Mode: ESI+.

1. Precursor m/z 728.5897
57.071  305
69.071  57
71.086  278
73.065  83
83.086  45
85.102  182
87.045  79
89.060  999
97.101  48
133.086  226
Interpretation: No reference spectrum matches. Formula: undetermined. By mass alone: 133.086 C6H13O3+, 89.060 C4H9O2+, 87.045 C4H7O2+, 85.102 C6H13+. Commonly read as 133.086 (polyethylene glycol unit), 89.060 (polyethylene glycol unit), though other structures fit. RT = 523 s

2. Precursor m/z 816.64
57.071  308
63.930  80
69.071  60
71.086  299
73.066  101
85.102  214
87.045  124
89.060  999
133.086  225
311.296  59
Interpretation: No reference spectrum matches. Formula: undetermined. By mass alone: 133.086 C6H13O3+, 89.060 C4H9O2+, 85.102 C6H13+. Commonly read as 133.086 (polyethylene glycol unit), 89.060 (polyethylene glycol unit), though other structures fit. RT = 525 s

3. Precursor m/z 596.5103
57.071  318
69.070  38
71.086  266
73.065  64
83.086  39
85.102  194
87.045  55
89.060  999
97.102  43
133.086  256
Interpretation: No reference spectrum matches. Formula: undetermined. By mass alone: 133.086 C6H13O3+, 89.060 C4H9O2+, 87.045 C4H7O2+, 85.102 C6H13+, 73.065 C4H9O+, 71.086 C5H11+. Commonly read as 133.086 (polyethylene glycol unit), 89.060 (polyethylene glycol unit), though other structures fit. RT = 523 s

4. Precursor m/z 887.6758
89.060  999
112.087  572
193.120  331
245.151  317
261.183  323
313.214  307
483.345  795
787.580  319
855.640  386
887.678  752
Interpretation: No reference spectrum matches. Formula: undetermined. By mass alone: 112.087 C5H10N3+, 89.060 C4H9O2+. Commonly read as 89.060 (polyethylene glycol unit), though other structures fit. RT = 524 s

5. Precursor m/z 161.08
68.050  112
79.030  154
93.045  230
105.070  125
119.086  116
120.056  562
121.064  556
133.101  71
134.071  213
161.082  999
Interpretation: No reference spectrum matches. Formula: undetermined. By mass alone: 93.045 C5H5N2+, 79.030 C4H3N2+, 68.050 C4H6N+. RT = 526 s

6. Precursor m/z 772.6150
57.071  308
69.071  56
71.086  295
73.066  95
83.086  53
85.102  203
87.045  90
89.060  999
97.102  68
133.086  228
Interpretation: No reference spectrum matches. Formula: undetermined. By mass alone: 133.086 C6H13O3+, 97.102 C7H13+, 89.060 C4H9O2+, 87.045 C4H7O2+, 85.102 C6H13+, 83.086 C6H11+. Commonly read as 133.086 (polyethylene glycol unit), 89.060 (polyethylene glycol unit), though other structures fit. RT = 524 s

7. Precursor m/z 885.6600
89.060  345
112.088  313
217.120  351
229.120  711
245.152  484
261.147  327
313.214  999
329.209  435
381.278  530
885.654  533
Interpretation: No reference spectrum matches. Formula: undetermined. By mass alone: 112.088 C5H10N3+, 89.060 C4H9O2+. Commonly read as 89.060 (polyethylene glycol unit), though other structures fit. RT = 523 s

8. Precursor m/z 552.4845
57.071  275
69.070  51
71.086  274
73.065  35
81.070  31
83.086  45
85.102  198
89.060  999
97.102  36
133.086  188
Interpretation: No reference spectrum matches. Formula: undetermined. By mass alone: 133.086 C6H13O3+, 89.060 C4H9O2+, 85.102 C6H13+, 69.070 C5H9+. Commonly read as 133.086 (polyethylene glycol unit), 89.060 (polyethylene glycol unit), though other structures fit. RT = 525 s

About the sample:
Species: Euphorbiaceae
Mass spectrometer: Q-Exactive Plus
Preparation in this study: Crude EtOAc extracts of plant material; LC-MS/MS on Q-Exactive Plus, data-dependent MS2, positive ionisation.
Material: plant crude extract
Extract: ethyl acetate
Method: Q-Exactive Plus, ddMS2, positive mode
Setting: New Caledonia
Title: New Caledonian Euphorbiaceae part2
